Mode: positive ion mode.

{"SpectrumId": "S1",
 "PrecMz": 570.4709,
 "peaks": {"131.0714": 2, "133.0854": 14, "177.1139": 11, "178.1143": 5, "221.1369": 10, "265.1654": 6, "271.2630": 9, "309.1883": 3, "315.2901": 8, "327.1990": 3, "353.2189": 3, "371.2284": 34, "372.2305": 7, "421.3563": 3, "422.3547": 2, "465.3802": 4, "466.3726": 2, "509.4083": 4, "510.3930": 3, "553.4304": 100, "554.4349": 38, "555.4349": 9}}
Best ion formula, uncertain: C33H64NO6+. The call may need more than this one scan. Retention time: 397 s.

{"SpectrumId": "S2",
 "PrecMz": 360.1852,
 "peaks": {"91.0296": 2, "104.9432": 3, "105.0331": [40, "C7H5O+"], "106.0385": 4, "147.1155": 2, "163.0760": [100, "C10H11O2+"], "164.0795": 14, "174.1108": 2, "180.9211": 2, "189.0466": 3, "267.0373": 2, "305.1312": 2, "334.7255": 2, "338.0732": 2}}
[M+NH4]+ of C20H22O5; probably Di(propylene glycol) dibenzoate, CC(COCC(C)OC(=O)c1ccccc1)OC(=O)c1ccccc1 or a near isomer. Retention time: 550 s.
Chance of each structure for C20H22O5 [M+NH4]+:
  Di(propylene glycol) dibenzoate, CC(COCC(C)OC(=O)c1ccccc1)OC(=O)c1ccccc1: 0.34
  2-(2-benzoyloxypropoxy)propyl benzoate, CC(COC(=O)c1ccccc1)OCC(C)OC(=O)c1ccccc1: 0.14
  2-(1-benzoyloxypropan-2-yloxy)propyl benzoate, CC(COC(=O)c1ccccc1)OC(C)COC(=O)c1ccccc1: 0.06
  3-(3-benzoyloxypropoxy)propyl benzoate, O=C(OCCCOCCCOC(=O)c1ccccc1)c1ccccc1: 0.04
  none of these: 0.42

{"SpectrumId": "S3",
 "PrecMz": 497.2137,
 "peaks": {"95.0495": [8, "C6H7O+"], "108.0909": 7, "119.0702": [7, "C5H11O3+"], "147.0408": [7, "C7H8NaO2+"], "153.0217": 7, "154.0934": 9, "227.0692": 10, "227.1891": 8, "239.1407": 7, "259.0946": 100, "259.1591": 7, "260.0974": 26, "261.1096": 99, "262.1151": 15, "283.2452": 7, "301.1712": 8, "337.1089": 7, "357.1774": [7, "C23H26NaO2+"], "437.1873": [12, "C24H30NaO6+ (loss of C2H4O2)"], "446.2976": 7, "468.5526": 8, "477.1364": 7}}
Best ion formula, uncertain: C26H34NaO8+. Retention time: 253 s.

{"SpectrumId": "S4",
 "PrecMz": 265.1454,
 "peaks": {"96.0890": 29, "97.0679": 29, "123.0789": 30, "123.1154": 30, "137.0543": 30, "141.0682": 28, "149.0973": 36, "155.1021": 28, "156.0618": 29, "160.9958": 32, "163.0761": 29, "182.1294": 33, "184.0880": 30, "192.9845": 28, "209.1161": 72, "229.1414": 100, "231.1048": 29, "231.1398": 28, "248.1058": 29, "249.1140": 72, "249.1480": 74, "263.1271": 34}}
Best ion formula, uncertain: C15H21O4+. A better scan would help confirm this. Retention time: 187 s.

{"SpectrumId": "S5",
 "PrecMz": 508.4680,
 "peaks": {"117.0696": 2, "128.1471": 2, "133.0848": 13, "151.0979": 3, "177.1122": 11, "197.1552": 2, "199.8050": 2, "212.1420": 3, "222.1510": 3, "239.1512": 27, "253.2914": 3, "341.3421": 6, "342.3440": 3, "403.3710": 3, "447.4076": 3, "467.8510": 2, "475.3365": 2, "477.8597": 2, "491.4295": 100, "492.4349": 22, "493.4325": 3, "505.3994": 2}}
Best ion formula, uncertain: C32H62NO3+. A better scan would help confirm this. Retention time: 518 s.

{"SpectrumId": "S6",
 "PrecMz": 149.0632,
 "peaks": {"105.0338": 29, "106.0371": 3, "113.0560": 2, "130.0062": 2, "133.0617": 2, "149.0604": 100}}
Best ion formula, uncertain: C6H13O2S+. Retention time: 188 s.

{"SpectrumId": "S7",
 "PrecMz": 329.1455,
 "peaks": {"91.0543": [22, "C7H7+"], "105.0337": [33, "C7H5O+"], "106.0726": 8, "119.0494": [38, "C8H7O+"], "142.1683": 7, "149.0593": [100, "C9H9O2+"], "150.0626": 7, "153.1225": 7, "161.0537": [8, "C5H9N2O4+"], "163.0754": [34, "C10H11O2+"], "164.0817": 14, "187.1543": 6, "204.0656": [8, "C11H10NO3+"], "229.1471": 6, "277.2507": 7, "285.2805": 8, "295.1733": 8, "295.2260": 9, "310.2370": 7, "312.1731": 7, "327.2515": 10, "327.3461": 8}}
Best ion formula, uncertain: C18H21N2O4+. A better scan would help confirm this. Retention time: 342 s.

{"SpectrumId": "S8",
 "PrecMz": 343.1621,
 "peaks": {"105.0346": [40, "C7H5O+"], "113.0962": [5, "C7H13O+"], "115.9665": 5, "118.0894": 5, "135.0483": 5, "135.1153": [8, "C10H15+"], "151.1533": 5, "153.1594": 4, "163.0760": [100, "C10H11O2+"], "164.0793": 16, "167.1072": [4, "C10H15O2+"], "172.1358": 5, "179.1472": 5, "189.0112": 4, "208.2076": 4, "209.1583": 4, "230.0932": [5, "C17H12N+"], "241.2329": 4, "265.2599": 7, "293.2125": 4, "305.1557": 5, "340.3950": 5}}
Best ion formula, uncertain: C19H23N2O4+. A better scan would help confirm this. Retention time: 419 s.

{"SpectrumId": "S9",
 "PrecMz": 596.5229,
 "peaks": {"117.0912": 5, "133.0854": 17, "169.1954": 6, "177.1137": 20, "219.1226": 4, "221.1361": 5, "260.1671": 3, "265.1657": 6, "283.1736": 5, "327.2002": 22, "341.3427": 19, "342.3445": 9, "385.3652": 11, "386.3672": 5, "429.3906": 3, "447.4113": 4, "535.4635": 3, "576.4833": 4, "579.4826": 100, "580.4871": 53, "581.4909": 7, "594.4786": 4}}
Best ion formula, uncertain: C36H70NO5+. Retention time: 516 s.

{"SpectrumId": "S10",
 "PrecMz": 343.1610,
 "peaks": {"105.0336": [86, "C7H5O+"], "106.0378": 7, "114.1027": 7, "124.1234": 7, "129.0829": 8, "132.0978": 8, "157.0793": 7, "163.0757": [100, "C10H11O2+"], "163.1522": 9, "164.0775": 17, "165.0778": 7, "188.0693": [7, "C11H10NO2+"], "233.2262": 7, "253.1607": 8, "273.2593": 13, "277.2142": 8, "301.1376": 7, "305.2320": 9, "307.2570": 8, "324.3242": 8, "336.7694": 7, "340.7215": 7}}
Best ion formula, uncertain: C19H23N2O4+. A better scan would help confirm this. Retention time: 418 s.

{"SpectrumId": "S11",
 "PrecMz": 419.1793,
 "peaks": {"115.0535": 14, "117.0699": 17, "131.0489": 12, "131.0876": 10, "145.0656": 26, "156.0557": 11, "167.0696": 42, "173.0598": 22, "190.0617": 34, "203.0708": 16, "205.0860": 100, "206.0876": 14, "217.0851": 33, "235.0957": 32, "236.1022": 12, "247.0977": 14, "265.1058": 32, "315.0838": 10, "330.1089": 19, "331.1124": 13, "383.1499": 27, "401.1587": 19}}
Reads as metal adduct ion. Retention time: 215 s.

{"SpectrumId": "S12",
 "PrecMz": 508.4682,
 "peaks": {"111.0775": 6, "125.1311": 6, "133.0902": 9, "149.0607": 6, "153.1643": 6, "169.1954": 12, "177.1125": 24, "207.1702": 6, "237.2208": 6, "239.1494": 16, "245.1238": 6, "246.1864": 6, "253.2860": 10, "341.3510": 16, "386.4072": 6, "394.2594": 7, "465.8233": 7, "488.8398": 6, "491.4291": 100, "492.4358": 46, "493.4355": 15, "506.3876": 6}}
Best ion formula, uncertain: C32H62NO3+. A better scan would help confirm this. Retention time: 519 s.

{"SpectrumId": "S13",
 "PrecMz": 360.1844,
 "peaks": {"105.0344": [34, "C7H5O+"], "106.0361": 2, "107.9673": 2, "127.1116": 2, "137.0938": 2, "163.0759": [100, "C10H11O2+"], "164.0780": 18, "183.0965": 2, "192.9443": 2, "206.8927": 2, "258.8582": 2, "343.1589": 2}}
[M+NH4]+ of C20H22O5; probably Di(propylene glycol) dibenzoate, CC(COCC(C)OC(=O)c1ccccc1)OC(=O)c1ccccc1 or a near isomer. Class: Benzene and substituted derivatives. Retention time: 568 s.
Chance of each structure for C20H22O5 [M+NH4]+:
  Di(propylene glycol) dibenzoate, CC(COCC(C)OC(=O)c1ccccc1)OC(=O)c1ccccc1: 0.34
  2-(2-benzoyloxypropoxy)propyl benzoate, CC(COC(=O)c1ccccc1)OCC(C)OC(=O)c1ccccc1: 0.14
  2-(1-benzoyloxypropan-2-yloxy)propyl benzoate, CC(COC(=O)c1ccccc1)OC(C)COC(=O)c1ccccc1: 0.06
  3-(3-benzoyloxypropoxy)propyl benzoate, O=C(OCCCOCCCOC(=O)c1ccccc1)c1ccccc1: 0.04
  none of these: 0.42

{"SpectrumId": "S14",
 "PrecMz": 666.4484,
 "peaks": {"96.0870": 3, "98.9838": [5, "H4O4P+"], "105.0349": 3, "106.0787": 3, "125.0005": [17, "C2H6O4P+"], "133.0837": 3, "136.9193": 3, "137.0845": 3, "145.0681": 3, "177.0924": 3, "184.0097": 3, "184.0737": 100, "185.0754": 5, "284.2207": 3, "298.7400": 3, "315.1556": 3, "356.3586": 3, "365.1359": 5, "366.1362": 5, "371.2174": 3, "473.3676": 3, "629.3761": 4}}
Best ion formula, uncertain: C37H65NO7P+. Retention time: 384 s.

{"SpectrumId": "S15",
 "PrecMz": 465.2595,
 "peaks": {"121.1007": [6, "C9H13+"], "133.0853": [6, "C6H13O3+"], "143.1110": 4, "189.1669": 4, "191.1767": 4, "197.0100": 4, "199.1422": 4, "205.0323": 4, "210.1081": 5, "219.1431": 4, "221.1343": 5, "245.1456": 4, "265.1659": 4, "373.2140": 4, "385.2931": [100, "C20H42NaO5+ (loss of HPO3)"], "386.2922": 25, "386.3408": 4, "431.2424": 4, "433.2099": 4, "442.1737": 4, "462.7602": 5, "463.3037": 29}}
Best ion formula, uncertain: C20H43NaO8P+. Another ion of the same compound would help confirm this. Retention time: 386 s.

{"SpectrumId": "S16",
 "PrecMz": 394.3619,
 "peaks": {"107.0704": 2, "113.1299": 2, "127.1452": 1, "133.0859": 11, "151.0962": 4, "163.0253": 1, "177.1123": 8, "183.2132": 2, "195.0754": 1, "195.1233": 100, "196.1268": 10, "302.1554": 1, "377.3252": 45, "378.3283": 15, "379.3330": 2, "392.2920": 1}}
Best ion formula, uncertain: C23H49NNaO2+. Another ion of the same compound would help confirm this. Retention time: 407 s.

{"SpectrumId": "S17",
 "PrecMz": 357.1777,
 "peaks": {"91.0543": [17, "C7H7+"], "105.0335": [52, "C7H5O+"], "107.0845": [5, "C8H11+"], "119.0493": [25, "C8H7O+"], "135.0853": 6, "163.0754": [100, "C10H11O2+"], "164.0790": 9, "177.0901": [34, "C11H13O2+"], "178.0980": 11, "269.1503": 7, "277.1845": 6, "303.3108": 6, "319.2266": 8, "320.2624": 6, "322.2688": 6, "338.3420": 39, "338.6951": 8, "339.2552": 6, "339.3442": 9, "340.3446": 6, "355.2744": 6, "357.1774": [6, "precursor"]}}
Best ion formula, uncertain: C20H25N2O4+. A better scan would help confirm this. Retention time: 383 s.

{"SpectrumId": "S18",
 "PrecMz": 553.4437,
 "peaks": {"113.1279": 10, "133.0861": 64, "177.1117": 55, "178.1185": 23, "183.2118": [24, "C13H27+"], "184.2160": 9, "193.1612": 9, "195.1197": [11, "C8H19O5+"], "221.1386": 16, "222.1378": 10, "265.1631": [13, "C12H25O6+"], "283.1760": 12, "284.1770": 9, "309.1907": [10, "C14H29O7+"], "315.2875": [18, "C19H39O3+"], "327.1990": [18, "C14H31O8+"], "353.2175": [10, "C16H33O8+"], "369.2188": [9, "C15H33N2O8+"], "371.2288": 100, "372.2321": 34, "509.4116": [13, "C26H57N2O7+ (loss of C2H4O)"], "551.3536": 15}}
Best ion formula, uncertain: C28H61N2O8+. Another ion of the same compound would help confirm this. Retention time: 407 s.

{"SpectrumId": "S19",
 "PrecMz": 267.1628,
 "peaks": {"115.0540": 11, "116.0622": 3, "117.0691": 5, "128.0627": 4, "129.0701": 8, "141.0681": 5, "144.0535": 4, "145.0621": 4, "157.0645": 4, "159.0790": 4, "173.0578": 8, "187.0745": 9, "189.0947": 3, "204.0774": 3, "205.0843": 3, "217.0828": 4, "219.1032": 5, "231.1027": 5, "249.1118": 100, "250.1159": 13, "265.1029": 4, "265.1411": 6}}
Reads as metal adduct ion. Retention time: 160 s.

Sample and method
Species: Homo sapiens
Acquired on: maXis
Study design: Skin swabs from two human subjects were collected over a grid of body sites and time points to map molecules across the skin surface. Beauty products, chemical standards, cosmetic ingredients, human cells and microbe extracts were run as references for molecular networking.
Material: skin swab
Data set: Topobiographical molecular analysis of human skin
